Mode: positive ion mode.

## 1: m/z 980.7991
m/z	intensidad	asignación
57.0704	38
81.0701	28
95.0857	22
283.2634	999	C18H35O2+
284.2668	193
311.2947	878	C20H39O2+
312.2980	167
ID: [M+NH4]+ of C54H106O13; a weak lead is CCCCCCCCCCCCCCCCCC(=O)OCCOCCOCCOCCOCCOCCOCCOCCOCCOCCOC(=O)CCCCCCCCCCCCCCC or something close to it. Confidence 0.60. Eluted at 7.2 min.
Structure candidates for C54H106O13 [M+NH4]+, most likely first: CCCCCCCCCCCCCCCCCC(=O)OCCOCCOCCOCCOCCOCCOCCOCCOCCOCCOC(=O)CCCCCCCCCCCCCCC 60% | other 40%

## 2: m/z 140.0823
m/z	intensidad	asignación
59.0609	95	C2H7N2+ (loss of C4H3NO)
81.0450	97	C4H5N2+ (loss of C2H5NO)
95.0605	295	C5H7N2+ (loss of CH3NO)
97.0762	104	C5H9N2+ (loss of HNCO)
98.0714	999	C4H8N3+ (loss of C2H2O)
99.0555	131	C4H7N2O+ (loss of C2H3N)
99.0918	93
100.0507	80	C3H6N3O+ (loss of C3H4)
122.0716	469	C6H8N3+ (loss of H2O)
140.0823	287	precursor
ID: C6H10N3O+; most likely C6H9N3O as [M+H]+. No structure assigned. Confidence 0.84. Eluted at 7.3 min.

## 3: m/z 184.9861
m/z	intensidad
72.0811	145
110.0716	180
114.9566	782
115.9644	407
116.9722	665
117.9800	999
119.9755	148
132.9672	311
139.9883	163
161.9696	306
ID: No confident formula. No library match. Eluted at 7.3 min.

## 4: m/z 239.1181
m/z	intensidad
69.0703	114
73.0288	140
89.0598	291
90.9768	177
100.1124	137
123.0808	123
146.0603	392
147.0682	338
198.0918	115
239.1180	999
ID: Ion formula probably C15H15N2O+. This scan alone may not settle the call. Eluted at 7.3 min.

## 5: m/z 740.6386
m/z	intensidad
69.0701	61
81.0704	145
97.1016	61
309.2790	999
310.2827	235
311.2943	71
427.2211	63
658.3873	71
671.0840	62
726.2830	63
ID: Fragments with one fitting formula: 97.1016 C7H13+, 81.0704 C6H9+, 69.0701 C5H9+. Tentative formulas, best first: C44H86NO7+ 0.13. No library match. Eluted at 7.4 min.

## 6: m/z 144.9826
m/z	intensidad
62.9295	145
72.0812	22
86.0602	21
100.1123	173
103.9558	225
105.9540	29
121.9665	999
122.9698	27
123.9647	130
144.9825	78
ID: Likely inorganic or metal-containing ion. Confidence 0.80. Eluted at 7.4 min.

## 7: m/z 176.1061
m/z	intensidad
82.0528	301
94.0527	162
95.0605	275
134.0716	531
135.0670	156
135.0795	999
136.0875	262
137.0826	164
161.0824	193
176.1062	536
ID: Fragments with one fitting formula: 161.0824 C8H9N4+, 137.0826 C6H9N4+, 136.0875 C7H10N3+, 135.0670 C6H7N4+, 134.0716 C7H8N3+. No confident formula. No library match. Eluted at 7.5 min.

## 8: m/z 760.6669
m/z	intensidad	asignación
57.0704	28
71.0858	23
95.0857	23
283.2635	999	C18H35O2+
284.2669	197
311.2949	917	C20H39O2+
312.2982	178
ID: [M+NH4]+ of C44H86O8; probably CCCCCCCCCCCCCCCCCC(=O)OCCOCCOCCOCCOCCOC(=O)CCCCCCCCCCCCCCC or a near isomer. Confidence 0.78. Eluted at 7.5 min.
Structure candidates for C44H86O8 [M+NH4]+, most likely first: CCCCCCCCCCCCCCCCCC(=O)OCCOCCOCCOCCOCCOC(=O)CCCCCCCCCCCCCCC 78% | other 22%

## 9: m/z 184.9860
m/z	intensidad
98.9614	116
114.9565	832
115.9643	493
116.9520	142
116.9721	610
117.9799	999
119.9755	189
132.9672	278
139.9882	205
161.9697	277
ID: Likely inorganic or metal-containing ion. This scan alone may not settle the call. Confidence 0.78. Eluted at 7.5 min.

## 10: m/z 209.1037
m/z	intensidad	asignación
97.0761	78	C5H9N2+ (loss of C4H4N2O2)
110.0713	84	C5H8N3+ (loss of C4H5NO2)
111.0555	71	C5H7N2O+ (loss of C4H6N2O)
122.0714	93	C6H8N3+ (loss of C3H5NO2)
124.0871	85	C6H10N3+ (loss of C3H3NO2)
138.1030	80	C7H12N3+ (loss of C2HNO2)
150.0664	245	C7H8N3O+ (loss of C2H5NO)
163.0979	171	C8H11N4+ (loss of CH2O2)
164.0822	111	C8H10N3O+ (loss of CH3NO)
168.0770	999	C7H10N3O2+ (loss of C2H3N)
ID: Ion formula probably C9H13N4O2+. Confidence 0.88. Eluted at 7.5 min.

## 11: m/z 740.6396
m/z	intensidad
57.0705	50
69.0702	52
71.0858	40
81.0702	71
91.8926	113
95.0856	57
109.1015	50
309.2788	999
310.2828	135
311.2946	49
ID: Tentative formulas, best first: C44H86NO7+ 0.50. Top candidate: [M+H]+ of C44H85NO7. Under C44H86NO7+: fragments: 311.2946 C20H39O2+, 309.2788 C20H37O2+, 109.1015 C8H13+, 95.0856 C7H11+, 81.0702 C6H9+, 71.0858 C5H11+, 69.0702 C5H9+, 57.0705 C4H9+. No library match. Eluted at 7.6 min.

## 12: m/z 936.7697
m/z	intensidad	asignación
57.0704	33
91.8907	44
95.0857	29
133.0866	28
206.8664	24
283.2634	999	C18H35O2+
284.2671	153
311.2947	939	C20H39O2+
312.2978	175
860.4213	30
ID: [M+NH4]+ of C52H102O12; probably CCCCCCCCCCCCCCCCCC(=O)OCCOCCOCCOCCOCCOCCOCCOCCOCCOC(=O)CCCCCCCCCCCCCCC or a near isomer. Class: Glycerolipids. Confidence 0.74. Eluted at 7.6 min.
Structure candidates for C52H102O12 [M+NH4]+, most likely first: CCCCCCCCCCCCCCCCCC(=O)OCCOCCOCCOCCOCCOCCOCCOCCOCCOC(=O)CCCCCCCCCCCCCCC 74% | other 26%

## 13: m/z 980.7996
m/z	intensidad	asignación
57.0704	41	C4H9+
71.0860	36
81.0703	31
95.0857	35
283.2635	999	C18H35O2+
284.2668	151
311.2948	763	C20H39O2+
312.2985	145
775.5901	24
918.8629	29
ID: [M+NH4]+ of C54H106O13; a weak lead is CCCCCCCCCCCCCCCCCC(=O)OCCOCCOCCOCCOCCOCCOCCOCCOCCOCCOC(=O)CCCCCCCCCCCCCCC or something close to it. Class: Glycerolipids. Confidence 0.58. Eluted at 7.6 min.
Structure candidates for C54H106O13 [M+NH4]+, most likely first: CCCCCCCCCCCCCCCCCC(=O)OCCOCCOCCOCCOCCOCCOCCOCCOCCOCCOC(=O)CCCCCCCCCCCCCCC 58% | other 42%

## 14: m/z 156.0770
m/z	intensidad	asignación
69.0451	417	C3H5N2+ (loss of C3H5NO2)
70.0655	84	C4H8N+ (loss of C2H2N2O2)
72.0811	71	C4H10N+ (loss of C2N2O2)
97.0762	100	C5H9N2+ (loss of CHNO2)
110.0715	999	C5H8N3+ (loss of CH2O2)
111.0748	55
111.0919	87
112.0872	67	C5H10N3+ (loss of CO2)
114.1029	158
138.1031	69
ID: Tentatively histidine, NC(Cc1c[nH]cn1)C(=O)O (C6H9N3O2, [M+H]+). Confidence 0.63. Eluted at 7.6 min.
Structure candidates for C6H9N3O2 [M+H]+, most likely first: histidine, NC(Cc1c[nH]cn1)C(=O)O 63% | other 37%

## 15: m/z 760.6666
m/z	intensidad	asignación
57.0704	41	C4H9+
69.0704	29
71.0859	25
91.8908	42
95.0857	26
109.1016	24
283.2635	999	C18H35O2+
284.2669	175
311.2948	798	C20H39O2+
312.2982	178
ID: [M+NH4]+ of C44H86O8; probably CCCCCCCCCCCCCCCCCC(=O)OCCOCCOCCOCCOCCOC(=O)CCCCCCCCCCCCCCC or a near isomer. Class: Glycerolipids. Confidence 0.77. Eluted at 7.7 min.
Structure candidates for C44H86O8 [M+NH4]+, most likely first: CCCCCCCCCCCCCCCCCC(=O)OCCOCCOCCOCCOCCOC(=O)CCCCCCCCCCCCCCC 77% | other 23%

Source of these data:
Acquired on: Q Exactive
This injection: run type: blank
Data set: U19 T1000 Serum Untargeted Metabolomics
